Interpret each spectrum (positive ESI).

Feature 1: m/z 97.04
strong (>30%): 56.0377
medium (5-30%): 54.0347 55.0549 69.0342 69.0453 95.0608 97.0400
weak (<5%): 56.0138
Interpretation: Low-mass fragments fit 69.0453 C3H5N2+, 69.0342 C4H5O+, 54.0347 C3H4N+. No formula scored well. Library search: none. The spectrum may be mixed. Retention 1039 s. Energy setting: 30.

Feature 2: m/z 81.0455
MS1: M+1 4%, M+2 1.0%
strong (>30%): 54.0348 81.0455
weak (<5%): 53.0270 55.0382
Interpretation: Low-mass fragments fit 54.0348 C3H4N+. No formula scored well. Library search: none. Retention 1038 s. Energy setting: 30.

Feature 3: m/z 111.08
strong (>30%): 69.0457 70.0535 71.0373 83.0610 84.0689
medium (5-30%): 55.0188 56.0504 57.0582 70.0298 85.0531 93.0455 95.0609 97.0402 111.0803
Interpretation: Low-mass fragments fit 95.0609 C5H7N2+, 83.0610 C4H7N2+, 69.0457 C3H5N2+, 56.0504 C3H6N+, 55.0188 C3H3O+. No formula scored well. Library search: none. The spectrum may be mixed. Retention 1034 s. Energy setting: 30.

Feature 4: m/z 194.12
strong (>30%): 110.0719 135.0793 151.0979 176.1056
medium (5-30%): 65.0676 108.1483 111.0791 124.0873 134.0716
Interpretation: No formula scored well. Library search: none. Retention 1026 s. Energy setting: 30.

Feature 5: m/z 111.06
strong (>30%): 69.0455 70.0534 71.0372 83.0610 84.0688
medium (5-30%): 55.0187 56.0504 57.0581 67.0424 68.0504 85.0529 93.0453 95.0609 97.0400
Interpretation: No formula scored well. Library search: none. Retention 1035 s. Energy setting: 30.

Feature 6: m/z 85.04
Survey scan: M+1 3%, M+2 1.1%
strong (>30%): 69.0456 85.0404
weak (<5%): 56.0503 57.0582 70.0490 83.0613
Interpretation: Low-mass fragments fit 69.0456 C3H5N2+. No formula scored well. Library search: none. Retention 1037 s. Energy setting: 30.

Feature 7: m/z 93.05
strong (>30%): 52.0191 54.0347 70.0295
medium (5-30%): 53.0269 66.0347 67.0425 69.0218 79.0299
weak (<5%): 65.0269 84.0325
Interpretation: No formula scored well. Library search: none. Retention 1030 s. Energy setting: 30.

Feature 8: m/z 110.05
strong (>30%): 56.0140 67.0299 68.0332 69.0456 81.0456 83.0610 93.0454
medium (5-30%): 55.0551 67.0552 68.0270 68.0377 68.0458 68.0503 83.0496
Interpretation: Low-mass fragments fit 93.0454 C5H5N2+, 81.0456 C4H5N2+, 69.0456 C3H5N2+, 68.0503 C4H6N+, 67.0299 C3H3N2+, 56.0140 C2H2NO+. No formula scored well. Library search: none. The spectrum may be mixed. Retention 1033 s. Energy setting: 30.

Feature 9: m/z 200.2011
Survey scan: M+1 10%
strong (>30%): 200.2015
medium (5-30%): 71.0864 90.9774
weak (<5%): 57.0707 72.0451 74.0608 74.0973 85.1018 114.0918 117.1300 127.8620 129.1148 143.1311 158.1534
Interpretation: Low-mass fragments fit 85.1018 C6H13+, 74.0973 C4H12N+, 74.0608 C3H8NO+, 72.0451 C3H6NO+, 71.0864 C5H11+, 57.0707 C4H9+. No formula scored well. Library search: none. Retention 1020 s. Energy setting: 30.

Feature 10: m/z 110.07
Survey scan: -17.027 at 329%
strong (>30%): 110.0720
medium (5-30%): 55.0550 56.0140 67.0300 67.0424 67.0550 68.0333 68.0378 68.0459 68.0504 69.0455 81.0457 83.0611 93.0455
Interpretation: No formula scored well. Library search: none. Retention 1032 s. Energy setting: 30.

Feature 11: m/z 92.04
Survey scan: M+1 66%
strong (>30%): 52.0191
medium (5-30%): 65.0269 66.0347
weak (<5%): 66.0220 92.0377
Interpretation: No formula scored well. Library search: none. Retention 1030 s. Energy setting: 30.

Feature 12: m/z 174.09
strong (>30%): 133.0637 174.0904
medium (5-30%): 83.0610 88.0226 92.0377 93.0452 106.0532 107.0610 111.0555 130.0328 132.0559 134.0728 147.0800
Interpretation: Low-mass fragments fit 132.0559 C7H6N3+, 107.0610 C6H7N2+. No formula scored well. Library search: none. Retention 1039 s. Energy setting: 30.

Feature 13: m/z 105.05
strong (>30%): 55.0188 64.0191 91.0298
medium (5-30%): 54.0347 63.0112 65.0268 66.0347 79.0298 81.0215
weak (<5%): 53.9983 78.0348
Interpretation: No formula scored well. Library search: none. Retention 1031 s. Energy setting: 30.

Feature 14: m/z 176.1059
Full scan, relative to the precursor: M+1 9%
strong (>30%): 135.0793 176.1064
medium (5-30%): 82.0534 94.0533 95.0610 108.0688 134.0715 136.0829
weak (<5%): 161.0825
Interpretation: Low-mass fragments fit 134.0715 C7H8N3+. No formula scored well. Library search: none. Retention 1037 s. Energy setting: 30.

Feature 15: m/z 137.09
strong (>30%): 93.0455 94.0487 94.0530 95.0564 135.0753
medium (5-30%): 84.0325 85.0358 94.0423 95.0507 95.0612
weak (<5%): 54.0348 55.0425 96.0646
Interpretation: No formula scored well. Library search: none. Retention 1037 s. Energy setting: 30.

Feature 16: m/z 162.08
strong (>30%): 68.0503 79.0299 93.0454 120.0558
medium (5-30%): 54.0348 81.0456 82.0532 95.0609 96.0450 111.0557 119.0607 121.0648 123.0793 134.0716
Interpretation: Low-mass fragments fit 119.0607 C7H7N2+, 96.0450 C5H6NO+, 95.0609 C5H7N2+, 93.0454 C5H5N2+, 81.0456 C4H5N2+, 68.0503 C4H6N+, 54.0348 C3H4N+. No formula scored well. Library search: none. The spectrum may be mixed. Retention 1030 s. Energy setting: 30.

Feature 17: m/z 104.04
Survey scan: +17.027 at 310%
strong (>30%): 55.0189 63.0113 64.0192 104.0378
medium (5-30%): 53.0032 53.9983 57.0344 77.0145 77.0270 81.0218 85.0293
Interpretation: No formula scored well. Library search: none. Retention 1036 s. Energy setting: 30.

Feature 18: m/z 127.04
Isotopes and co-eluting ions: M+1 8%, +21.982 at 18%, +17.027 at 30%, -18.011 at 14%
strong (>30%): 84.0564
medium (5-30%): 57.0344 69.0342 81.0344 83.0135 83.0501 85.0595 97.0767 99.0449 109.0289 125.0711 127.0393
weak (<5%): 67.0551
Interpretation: Low-mass fragments fit 99.0449 C5H7O2+, 83.0501 C5H7O+, 83.0135 C4H3O2+, 81.0344 C5H5O+, 69.0342 C4H5O+, 57.0344 C3H5O+. No formula scored well. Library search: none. Retention 1034 s. Energy setting: 30.

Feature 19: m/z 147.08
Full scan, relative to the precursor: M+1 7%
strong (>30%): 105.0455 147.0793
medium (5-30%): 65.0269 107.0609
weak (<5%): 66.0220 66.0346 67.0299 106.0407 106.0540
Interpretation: Low-mass fragments fit 107.0609 C6H7N2+, 105.0455 C6H5N2+. No formula scored well. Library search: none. Retention 1040 s. Energy setting: 30.

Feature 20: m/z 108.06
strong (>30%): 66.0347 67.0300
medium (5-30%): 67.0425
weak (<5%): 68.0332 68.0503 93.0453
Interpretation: No formula scored well. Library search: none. Retention 1038 s. Energy setting: 30.

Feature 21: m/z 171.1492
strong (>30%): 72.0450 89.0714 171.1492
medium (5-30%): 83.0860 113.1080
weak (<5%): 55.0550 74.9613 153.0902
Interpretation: Low-mass fragments fit 113.1080 C6H13N2+, 89.0714 C3H9N2O+, 83.0860 C6H11+, 72.0450 C3H6NO+, 55.0550 C4H7+. No formula scored well. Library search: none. The spectrum may be mixed. Retention 1021 s. Energy setting: 30.

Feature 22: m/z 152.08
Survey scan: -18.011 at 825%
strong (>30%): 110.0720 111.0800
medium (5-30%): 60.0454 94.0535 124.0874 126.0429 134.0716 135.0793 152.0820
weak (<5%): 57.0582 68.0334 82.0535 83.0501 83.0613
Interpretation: Low-mass fragments fit 60.0454 C2H6NO+. No formula scored well. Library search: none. Retention 1036 s. Energy setting: 30.

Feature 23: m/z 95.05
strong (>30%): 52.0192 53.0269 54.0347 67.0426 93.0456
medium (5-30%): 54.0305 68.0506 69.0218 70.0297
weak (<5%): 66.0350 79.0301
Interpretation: Low-mass fragments fit 54.0347 C3H4N+, 52.0192 C3H2N+. No formula scored well. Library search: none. The spectrum may be mixed. Retention 1032 s. Energy setting: 30.

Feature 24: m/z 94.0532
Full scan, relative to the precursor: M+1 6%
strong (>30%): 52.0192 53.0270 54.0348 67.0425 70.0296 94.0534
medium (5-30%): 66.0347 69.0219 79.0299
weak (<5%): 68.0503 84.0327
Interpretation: Low-mass fragments fit 66.0347 C4H4N+, 54.0348 C3H4N+, 52.0192 C3H2N+. No formula scored well. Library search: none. Retention 1034 s. Energy setting: 30.

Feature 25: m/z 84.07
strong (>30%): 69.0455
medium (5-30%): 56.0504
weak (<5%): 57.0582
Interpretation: Low-mass fragments fit 69.0455 C3H5N2+, 56.0504 C3H6N+. No formula scored well. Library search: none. The spectrum may be mixed. Retention 1035 s. Energy setting: 30.

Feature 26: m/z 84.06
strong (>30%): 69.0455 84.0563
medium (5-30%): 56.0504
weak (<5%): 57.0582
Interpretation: No formula scored well. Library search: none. The spectrum may be mixed. Retention 1035 s. Energy setting: 30.

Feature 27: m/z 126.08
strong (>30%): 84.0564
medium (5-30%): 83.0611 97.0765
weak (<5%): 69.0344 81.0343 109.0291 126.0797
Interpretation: Low-mass fragments fit 97.0765 C5H9N2+, 83.0611 C4H7N2+. No formula scored well. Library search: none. The spectrum may be mixed. Retention 1035 s. Energy setting: 30.

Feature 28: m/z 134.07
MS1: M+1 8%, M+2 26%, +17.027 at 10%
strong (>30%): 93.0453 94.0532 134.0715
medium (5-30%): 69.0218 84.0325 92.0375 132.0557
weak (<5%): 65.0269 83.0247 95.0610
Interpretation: Low-mass fragments fit 132.0557 C7H6N3+, 93.0453 C5H5N2+. No formula scored well. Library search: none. Retention 1024 s. Energy setting: 30.

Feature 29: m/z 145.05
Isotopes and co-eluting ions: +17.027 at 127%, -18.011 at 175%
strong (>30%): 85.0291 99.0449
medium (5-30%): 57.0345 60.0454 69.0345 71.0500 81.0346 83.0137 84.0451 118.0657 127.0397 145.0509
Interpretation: Low-mass fragments fit 99.0449 C5H7O2+, 85.0291 C4H5O2+, 84.0451 C4H6NO+, 83.0137 C4H3O2+, 81.0346 C5H5O+, 71.0500 C4H7O+, 69.0345 C4H5O+, 57.0345 C3H5O+. No formula scored well. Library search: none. Retention 1027 s. Energy setting: 30.

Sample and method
Sample origin: Zea mays
Mass spectrometer: Thermo Q Exactive Orbitrap
This injection: material: Maize kernel; treatment: control temperature (normal day / normal night); time: 16 days after pollination; method: positive mode; chromatography: Reversed phase; ACE Excel 2 C18-PFP (100 x 2.1mm, 2um)
Data set: 2014 Biotron Experiment Metabolites
